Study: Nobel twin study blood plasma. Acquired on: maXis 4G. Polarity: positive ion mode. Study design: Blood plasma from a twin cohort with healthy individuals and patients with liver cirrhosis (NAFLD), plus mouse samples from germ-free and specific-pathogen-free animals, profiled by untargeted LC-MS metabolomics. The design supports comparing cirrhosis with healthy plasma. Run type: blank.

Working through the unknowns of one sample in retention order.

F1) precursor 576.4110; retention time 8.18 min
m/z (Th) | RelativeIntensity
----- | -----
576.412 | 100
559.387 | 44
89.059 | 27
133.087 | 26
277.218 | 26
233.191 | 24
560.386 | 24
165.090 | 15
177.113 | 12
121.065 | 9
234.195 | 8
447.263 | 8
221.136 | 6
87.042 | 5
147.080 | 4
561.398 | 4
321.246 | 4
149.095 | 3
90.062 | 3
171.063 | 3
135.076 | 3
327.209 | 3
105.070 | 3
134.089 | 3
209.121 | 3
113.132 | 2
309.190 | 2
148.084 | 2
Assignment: Ion formula C30H58NO9+; adduct and structure open. A better scan would help confirm this.

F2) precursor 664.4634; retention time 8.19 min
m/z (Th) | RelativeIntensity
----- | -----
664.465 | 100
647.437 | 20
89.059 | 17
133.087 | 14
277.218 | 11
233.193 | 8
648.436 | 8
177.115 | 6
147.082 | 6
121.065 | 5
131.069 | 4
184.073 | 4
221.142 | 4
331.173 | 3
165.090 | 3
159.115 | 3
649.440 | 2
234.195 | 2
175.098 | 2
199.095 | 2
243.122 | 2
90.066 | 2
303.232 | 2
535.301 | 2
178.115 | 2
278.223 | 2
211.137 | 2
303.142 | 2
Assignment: Best ion formula, uncertain: C34H66NO11+.
Annotated peaks: 664.465 precursor; 647.437 C34H63O11+ loss of NH3; 303.232 C20H31O2+; 243.122 C12H19O5+; 221.142 C13H19NO2+•; 184.073 C9H12O4+•; 177.115 C11H15NO+•; 165.090 C10H13O2+; 133.087 C6H13O3+; 131.069 C6H11O3+; 121.065 C8H9O+; 89.059 C4H9O2+

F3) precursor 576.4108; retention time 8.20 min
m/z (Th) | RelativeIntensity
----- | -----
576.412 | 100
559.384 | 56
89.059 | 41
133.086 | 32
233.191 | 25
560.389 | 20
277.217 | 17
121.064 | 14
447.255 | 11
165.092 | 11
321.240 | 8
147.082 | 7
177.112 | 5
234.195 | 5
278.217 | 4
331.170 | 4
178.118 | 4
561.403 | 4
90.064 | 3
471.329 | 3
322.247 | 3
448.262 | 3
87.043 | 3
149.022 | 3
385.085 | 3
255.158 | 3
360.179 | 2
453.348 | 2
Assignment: Tentatively Anapoe-X-114, CC(C)(C)CC(C)(C)c1ccc(OCCOCCOCCOCCOCCOCCOCCOCCO)cc1 (C30H54O9, [M+NH4]+). Class: Benzene and substituted derivatives.
Annotated peaks: 576.412 precursor; 559.384 C30H55O9+ loss of NH3; 471.329 C26H47O7+; 277.217 C18H29O2+; 255.158 C14H23O4+; 233.191 C16H25O+; 177.112 C8H17O4+; 133.086 C6H13O3+; 121.064 C8H9O+; 89.059 C4H9O2+
Structure candidates for C30H54O9 [M+NH4]+, most likely first: Anapoe-X-114, CC(C)(C)CC(C)(C)c1ccc(OCCOCCOCCOCCOCCOCCOCCOCCO)cc1: 0.56; CCCCCCCCc1ccc(OCCOCCOCCOCCOCCOCCOCCOCCO)cc1: 0.04; not listed: 0.40

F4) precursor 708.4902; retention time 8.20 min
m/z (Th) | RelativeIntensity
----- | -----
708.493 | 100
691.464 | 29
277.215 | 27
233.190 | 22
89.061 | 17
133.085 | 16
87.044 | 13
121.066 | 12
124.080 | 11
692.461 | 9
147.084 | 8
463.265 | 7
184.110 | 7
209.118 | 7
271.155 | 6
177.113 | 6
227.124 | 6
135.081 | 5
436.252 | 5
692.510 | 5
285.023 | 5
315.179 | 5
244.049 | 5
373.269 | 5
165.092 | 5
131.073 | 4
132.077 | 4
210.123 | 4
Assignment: Best ion formula, uncertain: C36H70NO12+.
Annotated peaks: 708.493 precursor; 692.461 C35H66NO12+ loss of CH4; 691.464 C36H67O12+ loss of NH3; 436.252 C20H38NO9+; 315.179 C16H27O6+; 285.023 C11H9O9+; 277.215 C18H29O2+; 271.155 C14H23O5+; 233.190 C16H25O+; 209.118 C12H17O3+; 177.113 C8H17O4+; 165.092 C10H13O2+; 135.081 C9H11O+; 133.085 C6H13O3+; 131.073 C9H9N+•; 121.066 C8H9O+; 89.061 C4H9O2+; 87.044 C4H7O2+

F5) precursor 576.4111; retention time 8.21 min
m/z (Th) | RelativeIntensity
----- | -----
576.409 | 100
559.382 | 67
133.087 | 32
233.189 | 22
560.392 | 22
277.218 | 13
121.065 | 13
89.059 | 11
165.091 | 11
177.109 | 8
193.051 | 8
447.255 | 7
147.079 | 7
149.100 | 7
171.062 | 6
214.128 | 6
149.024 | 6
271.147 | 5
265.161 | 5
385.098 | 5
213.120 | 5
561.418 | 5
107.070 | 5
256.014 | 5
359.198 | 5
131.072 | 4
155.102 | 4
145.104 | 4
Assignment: Tentatively Anapoe-X-114, CC(C)(C)CC(C)(C)c1ccc(OCCOCCOCCOCCOCCOCCOCCOCCO)cc1 (C30H54O9, [M+NH4]+).
Annotated peaks: 576.409 precursor; 559.382 C30H55O9+ loss of NH3; 271.147 C21H19+; 233.189 C16H25O+; 193.051 C10H9O4+; 165.091 C10H13O2+; 149.024 C8H5O3+; 121.065 C8H9O+; 107.070 C4H11O3+; 89.059 C4H9O2+
Structure candidates for C30H54O9 [M+NH4]+, most likely first: Anapoe-X-114, CC(C)(C)CC(C)(C)c1ccc(OCCOCCOCCOCCOCCOCCOCCOCCO)cc1: 0.53; CCCCCCCCc1ccc(OCCOCCOCCOCCOCCOCCOCCOCCO)cc1: 0.04; not listed: 0.43

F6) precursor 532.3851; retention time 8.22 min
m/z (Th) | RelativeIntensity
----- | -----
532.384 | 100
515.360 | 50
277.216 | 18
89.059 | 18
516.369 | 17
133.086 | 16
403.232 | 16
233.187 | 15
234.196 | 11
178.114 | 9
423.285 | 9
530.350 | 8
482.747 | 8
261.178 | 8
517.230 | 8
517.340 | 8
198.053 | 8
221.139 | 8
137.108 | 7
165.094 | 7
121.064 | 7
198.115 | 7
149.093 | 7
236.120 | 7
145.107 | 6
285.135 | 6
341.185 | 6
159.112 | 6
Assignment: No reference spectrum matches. No confident formula. Losses from the precursor: NH3 to 515.360. By mass alone: 89.059 C4H9O2+. Often a marker: 89.059 (polyethylene glycol unit); isomers are possible.

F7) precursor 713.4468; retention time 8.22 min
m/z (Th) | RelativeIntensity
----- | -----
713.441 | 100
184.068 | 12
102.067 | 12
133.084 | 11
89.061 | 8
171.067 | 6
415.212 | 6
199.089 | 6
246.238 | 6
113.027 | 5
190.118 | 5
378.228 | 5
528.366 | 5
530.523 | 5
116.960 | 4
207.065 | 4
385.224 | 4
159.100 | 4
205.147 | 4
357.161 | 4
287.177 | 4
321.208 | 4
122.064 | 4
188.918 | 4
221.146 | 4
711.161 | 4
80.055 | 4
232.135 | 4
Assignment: Best ion formula, uncertain: C36H66NaO12+. This ion alone may not settle the call.

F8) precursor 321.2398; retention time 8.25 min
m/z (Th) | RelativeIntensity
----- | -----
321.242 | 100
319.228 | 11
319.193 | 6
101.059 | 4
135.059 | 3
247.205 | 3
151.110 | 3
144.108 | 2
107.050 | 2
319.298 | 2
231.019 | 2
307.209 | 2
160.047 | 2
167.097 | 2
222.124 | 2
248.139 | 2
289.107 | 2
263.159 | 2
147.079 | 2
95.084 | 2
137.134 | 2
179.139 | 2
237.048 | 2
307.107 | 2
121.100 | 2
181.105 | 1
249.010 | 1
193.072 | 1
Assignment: Best ion formula, uncertain: C18H34NaO3+. This ion alone may not settle the call.

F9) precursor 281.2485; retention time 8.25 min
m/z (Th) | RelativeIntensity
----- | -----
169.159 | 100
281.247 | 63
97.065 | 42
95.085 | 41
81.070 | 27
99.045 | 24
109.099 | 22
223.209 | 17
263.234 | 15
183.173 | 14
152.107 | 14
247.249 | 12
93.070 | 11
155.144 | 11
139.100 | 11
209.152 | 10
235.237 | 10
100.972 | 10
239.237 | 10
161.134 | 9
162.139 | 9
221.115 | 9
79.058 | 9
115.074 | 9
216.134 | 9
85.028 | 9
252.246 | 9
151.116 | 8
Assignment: Best ion formula, uncertain: C18H33O2+.
Annotated peaks: 281.247 precursor; 239.237 C16H31O+ loss of C2H2O; 183.173 C12H23O+ loss of C6H10O; 169.159 C11H21O+; 155.144 C10H19O+; 99.045 C5H7O2+; 97.065 C6H9O+; 95.085 C7H11+; 93.070 C7H9+; 85.028 C4H5O2+; 81.070 C6H9+

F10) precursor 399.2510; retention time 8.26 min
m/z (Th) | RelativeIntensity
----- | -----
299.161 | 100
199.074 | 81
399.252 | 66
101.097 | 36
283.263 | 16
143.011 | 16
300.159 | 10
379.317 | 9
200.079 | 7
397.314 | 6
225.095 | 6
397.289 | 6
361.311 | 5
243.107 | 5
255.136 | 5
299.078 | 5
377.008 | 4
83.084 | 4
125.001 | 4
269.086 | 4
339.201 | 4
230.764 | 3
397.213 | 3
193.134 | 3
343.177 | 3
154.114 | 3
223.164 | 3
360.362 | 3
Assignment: Tentatively Tri(butoxyethyl)phosphate, CCCCOCCOP(=O)(OCCOCCCC)OCCOCCCC (C18H39O7P, [M+H]+). Class: Organic phosphoric acids and derivatives. A better scan would help confirm this.
Annotated peaks: 399.252 precursor; 299.161 C12H28O6P+; 255.136 C10H24O5P+; 199.074 C6H16O5P+; 143.011 C2H8O5P+; 101.097 C6H13O+
Structure candidates for C18H39O7P [M+H]+, most likely first: Tri(butoxyethyl)phosphate, CCCCOCCOP(=O)(OCCOCCCC)OCCOCCCC: 0.58; tris[1-(2-methylpropoxy)ethyl] phosphate, CC(C)COC(C)OP(=O)(OC(C)OCC(C)C)OC(C)OCC(C)C: 0.04; not listed: 0.38

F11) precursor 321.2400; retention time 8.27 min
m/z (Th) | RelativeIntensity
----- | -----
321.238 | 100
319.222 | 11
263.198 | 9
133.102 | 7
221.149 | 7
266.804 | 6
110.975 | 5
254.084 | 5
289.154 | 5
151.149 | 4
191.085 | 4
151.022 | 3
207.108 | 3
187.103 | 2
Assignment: Best ion formula, uncertain: C18H34NaO3+. This ion alone may not settle the call.

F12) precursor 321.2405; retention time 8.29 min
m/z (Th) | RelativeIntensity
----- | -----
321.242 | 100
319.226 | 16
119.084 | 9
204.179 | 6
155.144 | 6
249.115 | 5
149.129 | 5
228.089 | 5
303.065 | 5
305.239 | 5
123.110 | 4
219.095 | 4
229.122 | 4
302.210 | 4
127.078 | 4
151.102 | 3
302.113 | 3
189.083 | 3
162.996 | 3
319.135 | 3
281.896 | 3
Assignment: Best ion formula, uncertain: C20H33O3+. This ion alone may not settle the call.

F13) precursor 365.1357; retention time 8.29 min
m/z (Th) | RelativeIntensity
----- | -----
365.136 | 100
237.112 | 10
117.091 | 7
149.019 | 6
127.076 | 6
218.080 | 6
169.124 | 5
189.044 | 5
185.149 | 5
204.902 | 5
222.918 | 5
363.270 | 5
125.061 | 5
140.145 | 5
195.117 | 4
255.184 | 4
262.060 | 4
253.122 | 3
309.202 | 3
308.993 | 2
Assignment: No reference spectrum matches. No confident formula. By mass alone: 127.076 C7H11O2+, 117.091 C6H13O2+.

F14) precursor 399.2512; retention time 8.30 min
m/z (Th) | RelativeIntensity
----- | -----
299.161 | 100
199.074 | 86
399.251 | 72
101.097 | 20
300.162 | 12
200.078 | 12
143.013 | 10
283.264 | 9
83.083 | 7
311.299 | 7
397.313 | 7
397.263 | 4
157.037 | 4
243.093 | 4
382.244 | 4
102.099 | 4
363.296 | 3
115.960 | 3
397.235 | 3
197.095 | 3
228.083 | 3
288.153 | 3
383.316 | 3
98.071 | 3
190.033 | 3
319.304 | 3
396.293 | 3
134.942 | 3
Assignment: [M+H]+ of C18H39O7P, probably Tri(butoxyethyl)phosphate, CCCCOCCOP(=O)(OCCOCCCC)OCCOCCCC. Class: Organic phosphoric acids and derivatives. A better scan would help confirm this.
Annotated peaks: 399.251 precursor; 299.161 C12H28O6P+; 101.097 C6H13O+
Structure candidates for C18H39O7P [M+H]+, most likely first: Tri(butoxyethyl)phosphate, CCCCOCCOP(=O)(OCCOCCCC)OCCOCCCC: 0.85; tris[2-(2-methylpropoxy)ethyl] phosphate, CC(C)COCCOP(=O)(OCCOCC(C)C)OCCOCC(C)C: 0.03; not listed: 0.12

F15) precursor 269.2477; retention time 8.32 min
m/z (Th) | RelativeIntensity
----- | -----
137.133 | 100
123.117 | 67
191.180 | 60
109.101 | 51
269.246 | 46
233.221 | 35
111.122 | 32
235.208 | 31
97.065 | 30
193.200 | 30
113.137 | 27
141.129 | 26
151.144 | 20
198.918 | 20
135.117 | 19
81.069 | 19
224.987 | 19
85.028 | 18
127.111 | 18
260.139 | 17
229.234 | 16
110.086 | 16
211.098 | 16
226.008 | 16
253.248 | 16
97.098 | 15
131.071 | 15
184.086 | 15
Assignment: Ion formula C17H33O2+; adduct and structure open.

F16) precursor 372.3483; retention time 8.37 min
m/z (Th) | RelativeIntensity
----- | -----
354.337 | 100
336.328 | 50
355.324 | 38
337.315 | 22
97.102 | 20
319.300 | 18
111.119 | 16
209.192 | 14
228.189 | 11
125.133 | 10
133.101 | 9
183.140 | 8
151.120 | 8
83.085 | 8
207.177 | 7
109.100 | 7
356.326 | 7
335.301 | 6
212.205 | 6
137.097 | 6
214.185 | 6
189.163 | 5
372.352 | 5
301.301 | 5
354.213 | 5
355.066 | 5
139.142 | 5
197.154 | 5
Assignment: Ion formula C22H46NO3+; adduct and structure open.

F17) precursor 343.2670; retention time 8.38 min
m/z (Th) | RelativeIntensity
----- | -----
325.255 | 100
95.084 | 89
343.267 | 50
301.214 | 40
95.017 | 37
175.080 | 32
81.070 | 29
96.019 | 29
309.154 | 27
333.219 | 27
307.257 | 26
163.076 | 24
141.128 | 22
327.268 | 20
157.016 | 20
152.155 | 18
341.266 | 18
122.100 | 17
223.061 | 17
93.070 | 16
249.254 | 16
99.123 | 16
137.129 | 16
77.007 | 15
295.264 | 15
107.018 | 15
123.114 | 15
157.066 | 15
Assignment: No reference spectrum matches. No confident formula. Losses from the precursor: H2O to 325.255, CH4S to 295.264. By mass alone: 93.070 C7H9+, 81.070 C6H9+.

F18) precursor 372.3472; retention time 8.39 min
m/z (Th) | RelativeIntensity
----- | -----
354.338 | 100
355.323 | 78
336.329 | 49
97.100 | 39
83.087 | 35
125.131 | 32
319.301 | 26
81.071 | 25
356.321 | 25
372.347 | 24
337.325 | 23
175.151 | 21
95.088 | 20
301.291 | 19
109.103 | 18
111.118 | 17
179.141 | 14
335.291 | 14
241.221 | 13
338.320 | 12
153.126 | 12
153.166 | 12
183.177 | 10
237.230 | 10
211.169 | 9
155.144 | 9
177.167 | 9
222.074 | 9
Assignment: Ion formula C22H46NO3+; adduct and structure open.

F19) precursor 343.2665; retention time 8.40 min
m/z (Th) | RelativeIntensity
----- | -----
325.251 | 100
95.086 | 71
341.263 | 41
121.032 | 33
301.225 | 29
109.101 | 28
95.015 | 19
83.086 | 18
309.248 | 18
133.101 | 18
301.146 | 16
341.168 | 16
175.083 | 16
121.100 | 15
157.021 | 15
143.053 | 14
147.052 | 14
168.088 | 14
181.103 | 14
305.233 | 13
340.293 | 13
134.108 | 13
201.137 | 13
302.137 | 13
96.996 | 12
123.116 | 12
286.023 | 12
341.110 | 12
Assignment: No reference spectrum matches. No confident formula. By mass alone: 133.101 C10H13+, 109.101 C8H13+, 95.086 C7H11+, 83.086 C6H11+.
